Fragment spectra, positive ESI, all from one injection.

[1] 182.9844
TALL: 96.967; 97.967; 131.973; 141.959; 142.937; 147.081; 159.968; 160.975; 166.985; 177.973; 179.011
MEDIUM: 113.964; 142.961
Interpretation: Likely inorganic or metal-containing ion. This scan alone may not settle the call. Retention 0.8 min.

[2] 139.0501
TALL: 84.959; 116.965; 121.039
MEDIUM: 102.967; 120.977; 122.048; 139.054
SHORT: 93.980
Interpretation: The ion is C6H7N2O2+. This scan alone may not settle the call. Much of the strong signal is not assigned to this ion. Retention 1.0 min.

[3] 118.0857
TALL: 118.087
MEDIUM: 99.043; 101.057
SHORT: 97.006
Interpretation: Ion formula probably C5H12NO2+. Retention 0.9 min.

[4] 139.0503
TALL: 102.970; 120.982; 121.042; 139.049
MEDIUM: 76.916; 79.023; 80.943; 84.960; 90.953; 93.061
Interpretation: The ion is C6H7N2O2+. This scan alone may not settle the call. Much of the strong signal is not assigned to this ion. Retention 0.8 min.

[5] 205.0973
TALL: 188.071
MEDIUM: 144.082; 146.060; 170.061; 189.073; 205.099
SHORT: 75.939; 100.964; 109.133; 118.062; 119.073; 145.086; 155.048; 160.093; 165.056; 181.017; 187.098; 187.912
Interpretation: [M+H]+ of C11H12N2O2, probably Tryptophan, NC(Cc1c[nH]c2ccccc12)C(=O)O. Class: Indoles and derivatives. This scan alone may not settle the call. Retention 1.1 min.
Ranked candidates for C11H12N2O2 [M+H]+: Tryptophan, NC(Cc1c[nH]c2ccccc12)C(=O)O: 0.72; something else: 0.28
Fragment ions: 205.099: C11H13N2O2+ precursor; 188.071: C11H10NO2+ (NH3 lost); 170.061: C11H8NO+ (H2O + NH3 lost); 146.060: C9H8NO+ (C2H5NO lost)

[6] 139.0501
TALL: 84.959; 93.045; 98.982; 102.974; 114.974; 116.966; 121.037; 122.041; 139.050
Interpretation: C6H7N2O2+; most likely C6H6N2O2 as [M+H]+. No structure assigned. Retention 0.9 min.

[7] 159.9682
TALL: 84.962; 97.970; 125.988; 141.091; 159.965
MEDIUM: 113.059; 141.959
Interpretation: Likely inorganic or metal-containing ion. This scan alone may not settle the call. Retention 1.0 min.

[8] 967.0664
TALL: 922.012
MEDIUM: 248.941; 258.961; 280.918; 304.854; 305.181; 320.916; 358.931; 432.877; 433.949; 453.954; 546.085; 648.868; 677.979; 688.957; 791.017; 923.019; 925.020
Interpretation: Precursor loses C3H6 to 925.020, C2H7N to 922.012. Retention 0.9 min.

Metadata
Organism: Homo sapiens
MS platform: maXis
Study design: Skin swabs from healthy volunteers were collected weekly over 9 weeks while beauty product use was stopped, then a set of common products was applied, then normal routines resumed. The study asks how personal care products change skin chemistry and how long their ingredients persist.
Time: week 6.5
Method: C18 positive ESI, maXis Q-TOF
Material: skin swab, Arm
Treatment: common beauty products applied
Clinical group: healthy
Data set: BP-Microbiome Skin samples 12 volunteers
